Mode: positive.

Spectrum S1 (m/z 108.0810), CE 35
**dominant (over 33%)** 108.0811 [C7H10N+ precursor]
**minor (up to 8%)** 67.9738 / 70.0658 [C4H8N+ (loss of C3H2)]
ID: Ion formula probably C7H10N+. This scan alone may not settle the call. Eluted at 658 s.
Ranked candidates for C7H9N [M+H]+: 0.29 4-methyl-1-azacyclohepta-1,2,6-triene, CC1C=C=NC=CC1 | 0.07 1-methyl-1-azacyclohepta-4,5,6-triene, CN1C=C=C=CCC1 | 0.06 1,4-dihydroazocine, C1=CCC=CNC=C1 | 0.58 something else

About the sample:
MS platform: Q Exactive
Study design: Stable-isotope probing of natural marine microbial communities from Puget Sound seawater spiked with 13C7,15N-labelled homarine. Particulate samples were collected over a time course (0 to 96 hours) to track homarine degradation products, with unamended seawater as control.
Treatment: 13C7,15N-labelled homarine
Time: 6 hours
Dose: 90 nM
Setting: Puget Sound seawater, 8 m depth, summer
Latitude and longitude as deposited: 48.15 N, 123.01 W
Method: HILIC positive mode DDA
Material: marine particulate matter on filter
Study: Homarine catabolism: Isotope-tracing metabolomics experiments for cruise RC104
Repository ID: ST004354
